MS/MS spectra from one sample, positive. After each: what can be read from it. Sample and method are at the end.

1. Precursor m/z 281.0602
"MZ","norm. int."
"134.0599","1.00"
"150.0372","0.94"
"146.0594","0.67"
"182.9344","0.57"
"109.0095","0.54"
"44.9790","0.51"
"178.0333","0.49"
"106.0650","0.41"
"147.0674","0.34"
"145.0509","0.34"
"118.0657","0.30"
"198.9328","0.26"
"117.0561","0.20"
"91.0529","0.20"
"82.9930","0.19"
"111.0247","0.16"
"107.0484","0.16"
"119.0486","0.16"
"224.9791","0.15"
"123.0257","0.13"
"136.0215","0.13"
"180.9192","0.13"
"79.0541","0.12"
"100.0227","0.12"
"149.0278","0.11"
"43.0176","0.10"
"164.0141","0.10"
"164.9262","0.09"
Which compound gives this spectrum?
Ion C12H13N2O4S+, likely [M+H]+ of C12H12N2O4S; structure open. Elutes at 2.8 min.
Assigned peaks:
  150.0372 C8H8NS+
  149.0278 C8H7NS+•
  147.0674 C9H9NO+•
  146.0594 C9H8NO+
  145.0509 C9H7NO+•
  136.0215 C7H6NS+
  134.0599 C8H8NO+
  123.0257 C7H7S+
  119.0486 C8H7O+
  118.0657 C8H8N+
  117.0561 C8H7N+•
  111.0247 C6H7S+
  109.0095 C6H5S+
  107.0484 C7H7O+
  106.0650 C7H8N+
  91.0529 C7H7+
  79.0541 C6H7+
  44.9790 CHS+
  43.0176 C2H3O+
Chance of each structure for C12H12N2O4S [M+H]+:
  Cc1ccc(NC2SC(=O)N(CC(=O)O)C2=O)cc1 (12%)
  CN1C(=O)SC(N(C)c2ccccc2C(=O)O)C1=O (in silico) (11%)
  CC1(C(=O)NCC(=O)O)Sc2ccccc2NC1=O (3%)
  something else (74%)

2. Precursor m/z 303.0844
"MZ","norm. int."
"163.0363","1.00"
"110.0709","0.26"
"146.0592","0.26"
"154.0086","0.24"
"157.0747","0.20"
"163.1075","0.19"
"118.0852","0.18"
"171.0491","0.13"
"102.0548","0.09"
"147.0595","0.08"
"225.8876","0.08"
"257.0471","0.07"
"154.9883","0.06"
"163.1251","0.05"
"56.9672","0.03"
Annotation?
Small ions: 118.0852 C5H12NO2+, 102.0548 C4H8NO2+. Elutes at 3.0 min.

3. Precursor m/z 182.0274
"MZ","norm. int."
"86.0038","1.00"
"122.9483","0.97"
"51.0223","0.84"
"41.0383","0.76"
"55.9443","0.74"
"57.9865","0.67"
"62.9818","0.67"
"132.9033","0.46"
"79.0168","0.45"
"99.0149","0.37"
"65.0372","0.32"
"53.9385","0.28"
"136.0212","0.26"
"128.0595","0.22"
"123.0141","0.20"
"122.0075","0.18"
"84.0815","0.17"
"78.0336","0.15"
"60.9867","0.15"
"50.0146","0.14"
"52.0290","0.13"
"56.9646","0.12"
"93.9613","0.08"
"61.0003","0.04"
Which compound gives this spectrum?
Tentative composition C8H8NO2S+. Elutes at 3.3 min.

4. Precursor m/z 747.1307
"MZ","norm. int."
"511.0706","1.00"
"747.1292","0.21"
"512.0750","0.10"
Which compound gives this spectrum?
Candidate ion formulas, none certain: C29H31O23+ (score 0.11, explains 71%). Elutes at 3.6 min.

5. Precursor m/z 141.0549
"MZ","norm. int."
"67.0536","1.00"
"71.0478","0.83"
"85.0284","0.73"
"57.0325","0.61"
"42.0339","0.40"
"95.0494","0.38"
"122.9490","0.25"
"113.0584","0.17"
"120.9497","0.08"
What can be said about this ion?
Ion C7H9O3+, likely [M+H]+ of C7H8O3; structure open. Elutes at 3.7 min.
Assigned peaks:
  113.0584 C6H9O2+ loss of CO
  95.0494 C6H7O+ loss of CH2O2
  85.0284 C4H5O2+ loss of C3H4O
  71.0478 C4H7O+ loss of C3H2O2
  67.0536 C5H7+ loss of C2H2O3
  57.0325 C3H5O+ loss of C4H4O2

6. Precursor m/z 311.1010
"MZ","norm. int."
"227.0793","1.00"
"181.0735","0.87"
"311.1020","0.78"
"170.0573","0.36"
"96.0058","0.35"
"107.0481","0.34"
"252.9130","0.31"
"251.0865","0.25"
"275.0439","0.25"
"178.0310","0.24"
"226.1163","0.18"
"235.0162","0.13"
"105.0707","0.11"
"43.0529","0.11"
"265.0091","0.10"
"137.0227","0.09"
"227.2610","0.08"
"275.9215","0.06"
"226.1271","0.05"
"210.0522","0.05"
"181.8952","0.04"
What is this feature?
Small ions: 43.0529 C3H7+. Candidate ion formulas, none certain: C10H20N2O7P+ (score 0.09, explains 67%). Elutes at 3.7 min.

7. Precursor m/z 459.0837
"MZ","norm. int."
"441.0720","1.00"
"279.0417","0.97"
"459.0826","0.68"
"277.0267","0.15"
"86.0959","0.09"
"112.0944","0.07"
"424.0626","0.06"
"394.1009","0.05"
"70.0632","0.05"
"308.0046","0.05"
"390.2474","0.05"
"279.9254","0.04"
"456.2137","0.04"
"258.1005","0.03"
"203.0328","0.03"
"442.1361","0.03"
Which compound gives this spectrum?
Losses from the precursor: H2O to 441.0720. Small ions: 86.0959 C5H12N+. Elutes at 3.9 min.

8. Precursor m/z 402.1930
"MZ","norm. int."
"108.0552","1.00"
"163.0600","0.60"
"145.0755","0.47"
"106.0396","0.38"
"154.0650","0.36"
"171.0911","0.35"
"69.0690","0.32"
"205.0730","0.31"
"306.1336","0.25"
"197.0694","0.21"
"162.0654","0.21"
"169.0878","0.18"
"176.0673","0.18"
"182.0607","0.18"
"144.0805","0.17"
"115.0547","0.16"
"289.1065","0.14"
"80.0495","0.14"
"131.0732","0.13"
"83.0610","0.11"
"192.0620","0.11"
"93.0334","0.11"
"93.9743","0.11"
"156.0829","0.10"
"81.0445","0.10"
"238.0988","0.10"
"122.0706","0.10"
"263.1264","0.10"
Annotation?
Ion C23H24N5O2+, likely [M+H]+ of C23H23N5O2; structure open. This scan alone may not settle the call. Elutes at 4.5 min.
Assigned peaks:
  306.1336 C17H16N5O+ loss of C6H8O
  289.1065 C17H13N4O+
  263.1264 C16H15N4+
  238.0988 C16H14O2+•
  197.0694 C12H9N2O+
  176.0673 C8H8N4O+•
  171.0911 C11H11N2+
  169.0878 C12H11N+•
  163.0600 C7H7N4O+
  162.0654 C8H8N3O+
  154.0650 C11H8N+
  145.0755 C9H9N2+
  144.0805 C10H10N+
  131.0732 C9H9N+•
  122.0706 C6H8N3+
  115.0547 C9H7+
  108.0552 C5H6N3+
  106.0396 C5H4N3+
  93.0334 C6H5O+
  83.0610 C4H7N2+
  81.0445 C4H5N2+
  80.0495 C5H6N+
  69.0690 C5H9+

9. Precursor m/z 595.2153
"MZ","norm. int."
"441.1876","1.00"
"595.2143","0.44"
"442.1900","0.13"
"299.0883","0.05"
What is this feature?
Candidate ion formulas, none certain: C27H35N2O13+ (score 0.08, explains 75%). Elutes at 4.5 min.

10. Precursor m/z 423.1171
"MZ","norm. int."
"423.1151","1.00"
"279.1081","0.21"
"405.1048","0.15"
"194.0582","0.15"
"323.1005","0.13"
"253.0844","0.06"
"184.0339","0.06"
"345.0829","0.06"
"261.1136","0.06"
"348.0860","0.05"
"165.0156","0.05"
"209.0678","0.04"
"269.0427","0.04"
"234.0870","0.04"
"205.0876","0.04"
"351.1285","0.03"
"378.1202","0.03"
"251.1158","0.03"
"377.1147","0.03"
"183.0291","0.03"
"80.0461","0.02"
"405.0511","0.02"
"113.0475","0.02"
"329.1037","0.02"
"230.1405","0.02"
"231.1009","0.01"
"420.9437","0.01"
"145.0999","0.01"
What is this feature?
Losses from the precursor: H2O to 405.1048. Candidate ion formulas, none certain: C20H20N2NaO7+ (score 0.28, explains 93%); C17H19N4O9+ (score 0.15, explains 89%). Elutes at 4.6 min.

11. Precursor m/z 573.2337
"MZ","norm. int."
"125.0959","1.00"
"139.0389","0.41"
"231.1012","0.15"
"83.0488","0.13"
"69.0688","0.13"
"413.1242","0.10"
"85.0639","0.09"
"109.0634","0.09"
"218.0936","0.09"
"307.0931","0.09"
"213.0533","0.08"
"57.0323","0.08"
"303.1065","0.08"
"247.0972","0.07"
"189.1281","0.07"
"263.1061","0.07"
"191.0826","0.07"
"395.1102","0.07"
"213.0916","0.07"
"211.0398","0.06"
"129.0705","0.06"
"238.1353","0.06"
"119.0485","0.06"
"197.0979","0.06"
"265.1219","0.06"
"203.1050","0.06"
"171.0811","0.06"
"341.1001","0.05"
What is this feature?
Small ions: 139.0389 C7H7O3+, 129.0705 C10H9+, 69.0688 C5H9+, 57.0323 C3H5O+. Elutes at 4.8 min.

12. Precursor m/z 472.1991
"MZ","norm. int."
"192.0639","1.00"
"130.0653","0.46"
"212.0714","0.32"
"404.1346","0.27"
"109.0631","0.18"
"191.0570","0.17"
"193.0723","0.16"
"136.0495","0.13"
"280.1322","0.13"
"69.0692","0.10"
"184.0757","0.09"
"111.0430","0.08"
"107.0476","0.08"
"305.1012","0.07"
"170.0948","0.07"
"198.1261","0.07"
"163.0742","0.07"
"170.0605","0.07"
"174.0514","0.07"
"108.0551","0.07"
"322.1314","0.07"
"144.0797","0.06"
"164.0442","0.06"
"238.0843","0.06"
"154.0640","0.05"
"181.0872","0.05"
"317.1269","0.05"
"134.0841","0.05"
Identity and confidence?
Losses from the precursor: C5H8 to 404.1346. Small ions: 144.0797 C10H10N+, 130.0653 C9H8N+, 69.0692 C5H9+. Elutes at 4.9 min.

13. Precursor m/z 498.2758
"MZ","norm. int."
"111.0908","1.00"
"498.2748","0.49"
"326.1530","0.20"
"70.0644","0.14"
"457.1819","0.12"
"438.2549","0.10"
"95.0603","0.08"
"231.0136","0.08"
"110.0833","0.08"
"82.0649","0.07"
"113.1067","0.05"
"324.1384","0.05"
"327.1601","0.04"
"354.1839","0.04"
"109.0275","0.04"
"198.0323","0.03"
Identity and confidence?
Small ions: 113.1067 C6H13N2+, 111.0908 C6H11N2+, 95.0603 C5H7N2+, 82.0649 C5H8N+, 70.0644 C4H8N+. Elutes at 5.0 min.

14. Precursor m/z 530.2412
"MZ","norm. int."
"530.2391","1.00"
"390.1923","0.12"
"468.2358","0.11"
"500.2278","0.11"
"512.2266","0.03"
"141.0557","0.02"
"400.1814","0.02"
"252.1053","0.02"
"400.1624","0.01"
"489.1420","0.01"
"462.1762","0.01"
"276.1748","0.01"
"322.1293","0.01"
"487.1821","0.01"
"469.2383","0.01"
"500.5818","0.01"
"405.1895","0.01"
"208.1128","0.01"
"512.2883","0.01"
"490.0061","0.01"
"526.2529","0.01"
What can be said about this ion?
Losses from the precursor: H2O to 512.2266, CH2O to 500.2278, C5H8 to 462.1762. Candidate ion formulas, none certain: C28H36NO9+ (score 0.82, explains 76%). The first would be C28H35NO9 as [M+H]+. Assuming C28H36NO9+: peaks explained: 512.2266 C28H34NO8+, 500.2278 C27H34NO8+, 468.2358 C27H34NO6+, 462.1762 C23H28NO9+, 405.1895 C22H29O7+, 390.1923 C21H28NO6+, 322.1293 C16H20NO6+, 276.1748 C20H22N+, 252.1053 C9H18NO7+, 208.1128 C15H14N+. Elutes at 5.1 min.

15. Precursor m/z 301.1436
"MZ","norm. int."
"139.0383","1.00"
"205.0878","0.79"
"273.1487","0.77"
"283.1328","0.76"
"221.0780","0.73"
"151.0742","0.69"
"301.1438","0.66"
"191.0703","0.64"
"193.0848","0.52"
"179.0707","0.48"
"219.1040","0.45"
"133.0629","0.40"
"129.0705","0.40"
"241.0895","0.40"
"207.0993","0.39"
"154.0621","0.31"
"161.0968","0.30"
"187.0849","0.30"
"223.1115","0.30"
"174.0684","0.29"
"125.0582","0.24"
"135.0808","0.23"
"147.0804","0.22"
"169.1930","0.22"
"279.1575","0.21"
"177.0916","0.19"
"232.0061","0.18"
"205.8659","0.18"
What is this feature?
Tentative composition C18H21O4+. Elutes at 5.7 min.
Assigned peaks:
  301.1438 precursor
  283.1328 C18H19O3+ loss of H2O
  273.1487 C17H21O3+ loss of CO
  223.1115 C16H15O+ loss of C2H6O3
  207.0993 C12H15O3+ loss of C6H6O
  193.0848 C11H13O3+
  191.0703 C11H11O3+
  179.0707 C10H11O3+
  177.0916 C11H13O2+
  154.0621 C8H10O3+•
  151.0742 C9H11O2+
  147.0804 C10H11O+
  139.0383 C7H7O3+
  135.0808 C9H11O+
  129.0705 C10H9+
  125.0582 C7H9O2+

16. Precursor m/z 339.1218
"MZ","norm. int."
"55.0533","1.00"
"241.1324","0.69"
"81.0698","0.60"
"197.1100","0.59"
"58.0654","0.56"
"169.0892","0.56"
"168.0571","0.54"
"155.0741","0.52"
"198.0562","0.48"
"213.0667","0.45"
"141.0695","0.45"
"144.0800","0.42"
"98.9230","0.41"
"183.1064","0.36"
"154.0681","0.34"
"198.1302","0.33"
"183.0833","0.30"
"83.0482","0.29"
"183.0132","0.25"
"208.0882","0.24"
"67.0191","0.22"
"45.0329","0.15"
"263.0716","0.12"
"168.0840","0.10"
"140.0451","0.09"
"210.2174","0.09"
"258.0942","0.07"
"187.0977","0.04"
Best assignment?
Ion formula C18H20NaO5+; adduct and structure open. Another ion of the same compound would help confirm this. Some main peaks are unassigned, so the spectrum may be mixed. Elutes at 6.3 min.

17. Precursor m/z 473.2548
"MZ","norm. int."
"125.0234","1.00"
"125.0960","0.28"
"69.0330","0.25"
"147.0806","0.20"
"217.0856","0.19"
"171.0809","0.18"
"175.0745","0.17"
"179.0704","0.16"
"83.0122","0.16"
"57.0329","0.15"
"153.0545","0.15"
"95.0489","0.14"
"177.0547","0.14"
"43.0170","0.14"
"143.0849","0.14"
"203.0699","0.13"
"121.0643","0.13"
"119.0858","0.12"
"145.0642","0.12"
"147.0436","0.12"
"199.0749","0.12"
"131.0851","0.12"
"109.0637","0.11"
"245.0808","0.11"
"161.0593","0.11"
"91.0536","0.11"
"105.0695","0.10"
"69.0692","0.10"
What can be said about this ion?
[M+H]+ of C27H36O7; a weak lead is Avertoxin A, CCC1OC2OC(C=CC=CC=Cc3oc(=O)cc(OCC=C(C)C)c3C)C(O)C2(C)C1(C)O or something close to it. Elutes at 6.9 min.
Assigned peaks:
  245.0808 C14H13O4+
  217.0856 C13H13O3+
  203.0699 C12H11O3+
  199.0749 C13H11O2+
  179.0704 C10H11O3+
  177.0547 C10H9O3+
  175.0745 C11H11O2+
  171.0809 C12H11O+
  161.0593 C10H9O2+
  153.0545 C8H9O3+
  147.0806 C10H11O+
  147.0436 C9H7O2+
  145.0642 C10H9O+
  143.0849 C11H11+
  131.0851 C10H11+
  125.0960 C8H13O+
  125.0234 C6H5O3+
  121.0643 C8H9O+
  119.0858 C9H11+
  109.0637 C7H9O+
  105.0695 C8H9+
  95.0489 C6H7O+
  91.0536 C7H7+
  83.0122 C4H3O2+
  69.0692 C5H9+
  69.0330 C4H5O+
  57.0329 C3H5O+
  43.0170 C2H3O+
Chance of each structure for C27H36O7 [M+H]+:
  Avertoxin A, CCC1OC2OC(C=CC=CC=Cc3oc(=O)cc(OCC=C(C)C)c3C)C(O)C2(C)C1(C)O (33%)
  something else (67%)

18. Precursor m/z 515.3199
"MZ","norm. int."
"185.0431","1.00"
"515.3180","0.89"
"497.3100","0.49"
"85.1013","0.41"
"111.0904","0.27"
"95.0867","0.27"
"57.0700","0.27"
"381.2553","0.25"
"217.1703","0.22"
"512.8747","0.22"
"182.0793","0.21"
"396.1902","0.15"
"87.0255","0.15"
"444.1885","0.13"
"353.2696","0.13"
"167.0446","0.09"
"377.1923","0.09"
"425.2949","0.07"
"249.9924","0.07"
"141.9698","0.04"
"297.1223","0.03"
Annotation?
Small ions: 85.1013 C6H13+, 57.0700 C4H9+. Elutes at 7.9 min.

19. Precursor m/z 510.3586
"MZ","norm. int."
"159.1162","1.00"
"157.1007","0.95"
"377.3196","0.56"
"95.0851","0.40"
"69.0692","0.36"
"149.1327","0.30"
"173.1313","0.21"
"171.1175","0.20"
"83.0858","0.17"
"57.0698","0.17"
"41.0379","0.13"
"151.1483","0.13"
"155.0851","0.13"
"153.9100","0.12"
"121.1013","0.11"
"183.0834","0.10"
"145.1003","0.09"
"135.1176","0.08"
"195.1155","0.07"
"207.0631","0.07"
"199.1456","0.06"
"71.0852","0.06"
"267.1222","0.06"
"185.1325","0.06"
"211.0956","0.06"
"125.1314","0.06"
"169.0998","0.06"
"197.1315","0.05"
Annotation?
Small ions: 159.1162 C12H15+, 157.1007 C12H13+, 155.0851 C12H11+, 151.1483 C11H19+, 149.1327 C11H17+, 145.1003 C11H13+, 125.1314 C9H17+, 121.1013 C9H13+, 95.0851 C7H11+, 83.0858 C6H11+, 71.0852 C5H11+, 69.0692 C5H9+, 57.0698 C4H9+, 41.0379 C3H5+. Candidate ion formulas, none certain: C25H53NO7P+ (score 0.25, explains 93%). Elutes at 7.9 min.

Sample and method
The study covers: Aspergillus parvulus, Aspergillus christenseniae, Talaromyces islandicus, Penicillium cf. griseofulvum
Instrument: 6545 Q-TOF LC/MS
Study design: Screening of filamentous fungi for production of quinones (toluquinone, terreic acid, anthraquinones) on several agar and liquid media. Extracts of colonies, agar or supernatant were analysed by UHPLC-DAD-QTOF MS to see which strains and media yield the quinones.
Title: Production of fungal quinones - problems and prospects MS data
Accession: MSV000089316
